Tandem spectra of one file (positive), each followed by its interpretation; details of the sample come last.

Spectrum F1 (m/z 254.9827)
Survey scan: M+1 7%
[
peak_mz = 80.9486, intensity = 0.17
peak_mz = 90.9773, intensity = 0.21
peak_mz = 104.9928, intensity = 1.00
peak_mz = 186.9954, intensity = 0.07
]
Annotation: Reads as salt cluster ion (C5H7O6Na4+). Estimated probability 0.97. RT 0.4 min. Collision energy 30.

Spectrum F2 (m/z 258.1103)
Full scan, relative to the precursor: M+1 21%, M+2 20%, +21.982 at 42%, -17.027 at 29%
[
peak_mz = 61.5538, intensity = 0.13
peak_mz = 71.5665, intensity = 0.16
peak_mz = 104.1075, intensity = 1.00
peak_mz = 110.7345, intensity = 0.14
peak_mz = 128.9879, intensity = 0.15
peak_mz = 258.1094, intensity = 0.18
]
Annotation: The ion is C8H21NO6P+. This scan alone may not settle the call. Estimated probability 0.90. RT 0.5 min. Collision energy 30.
Fragment ions: 258.1094 precursor; 104.1075 C5H14NO+

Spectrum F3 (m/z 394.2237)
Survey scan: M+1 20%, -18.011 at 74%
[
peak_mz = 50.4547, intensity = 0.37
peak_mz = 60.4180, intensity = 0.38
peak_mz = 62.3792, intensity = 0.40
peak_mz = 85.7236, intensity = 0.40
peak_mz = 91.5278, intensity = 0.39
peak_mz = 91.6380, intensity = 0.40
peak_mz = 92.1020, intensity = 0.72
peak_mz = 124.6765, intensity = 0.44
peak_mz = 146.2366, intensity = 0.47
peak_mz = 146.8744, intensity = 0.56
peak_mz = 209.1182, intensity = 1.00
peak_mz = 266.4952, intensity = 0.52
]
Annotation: Ion formula probably C21H32NO6+. This scan alone may not settle the call. Some main peaks are unassigned, so the spectrum may be mixed. RT 0.5 min. Collision energy 30.

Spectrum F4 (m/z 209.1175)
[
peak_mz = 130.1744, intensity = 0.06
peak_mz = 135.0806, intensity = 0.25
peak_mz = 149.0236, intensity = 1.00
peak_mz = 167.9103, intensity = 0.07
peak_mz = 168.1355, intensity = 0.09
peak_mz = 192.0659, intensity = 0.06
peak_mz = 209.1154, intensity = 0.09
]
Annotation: Ion formula probably C12H17O3+. May be an in-source fragment. Some main peaks are unassigned, so the spectrum may be mixed. The spectrum may be mixed. RT 0.5 min. Collision energy 30.

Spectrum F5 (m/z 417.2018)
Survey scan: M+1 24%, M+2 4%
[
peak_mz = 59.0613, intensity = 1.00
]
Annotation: Ion formula probably C22H29N2O6+. Another ion of the same compound would help confirm this. Estimated probability 0.85. RT 0.5 min. Collision energy 30.
Fragment ions: 59.0613 C2H7N2+

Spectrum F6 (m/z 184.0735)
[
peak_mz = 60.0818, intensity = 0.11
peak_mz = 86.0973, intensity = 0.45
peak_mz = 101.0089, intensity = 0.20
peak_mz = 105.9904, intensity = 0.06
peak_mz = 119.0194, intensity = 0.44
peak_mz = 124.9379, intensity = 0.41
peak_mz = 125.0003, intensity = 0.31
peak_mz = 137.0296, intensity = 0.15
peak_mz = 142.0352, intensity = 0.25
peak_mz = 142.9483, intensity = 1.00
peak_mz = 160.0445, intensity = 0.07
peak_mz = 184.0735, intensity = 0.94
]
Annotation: Ion formula probably C5H15NO4P+. Some main peaks are unassigned, so the spectrum may be mixed. The spectrum may be mixed. RT 0.5 min. Collision energy 30.

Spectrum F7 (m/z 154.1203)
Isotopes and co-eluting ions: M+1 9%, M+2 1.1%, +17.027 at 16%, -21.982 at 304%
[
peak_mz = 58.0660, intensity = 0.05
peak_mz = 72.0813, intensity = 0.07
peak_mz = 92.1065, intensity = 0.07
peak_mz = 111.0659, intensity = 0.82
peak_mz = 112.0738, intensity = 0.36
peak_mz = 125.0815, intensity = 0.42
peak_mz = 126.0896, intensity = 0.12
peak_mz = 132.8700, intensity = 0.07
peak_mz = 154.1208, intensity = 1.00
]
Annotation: Ion formula probably C7H17NNaO+. Estimated probability 0.73. RT 0.5 min. Collision energy 30.
Fragment ions: 154.1208 precursor; 126.0896 C5H13NNaO+; 112.0738 C4H11NNaO+; 72.0813 C4H10N+; 58.0660 C3H8N+
Possible structures for C7H17NO [M+Na]+ (probability): N,N-diethylpropan-2-amine oxide, CC[N+]([O-])(CC)C(C)C: 27%; N,N-diethylpropan-1-amine oxide, CCC[N+]([O-])(CC)CC (in silico): 7%; other: 66%

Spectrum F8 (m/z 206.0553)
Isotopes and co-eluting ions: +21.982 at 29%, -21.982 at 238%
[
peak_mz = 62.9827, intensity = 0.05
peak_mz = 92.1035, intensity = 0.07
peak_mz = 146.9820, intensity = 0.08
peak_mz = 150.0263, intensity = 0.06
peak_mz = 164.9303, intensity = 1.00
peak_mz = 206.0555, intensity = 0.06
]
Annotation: Ion formula probably C5H14NNaO4P+. Some main peaks are unassigned, so the spectrum may be mixed. RT 0.4 min. Collision energy 30.

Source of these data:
Sample origin: Homo sapiens
Mass spectrometer: Thermo Q Exactive Orbitrap
Method: positive ion mode, C18 reversed phase
Extract: methanol
Material: melanoma cells
Strain: A375
Sample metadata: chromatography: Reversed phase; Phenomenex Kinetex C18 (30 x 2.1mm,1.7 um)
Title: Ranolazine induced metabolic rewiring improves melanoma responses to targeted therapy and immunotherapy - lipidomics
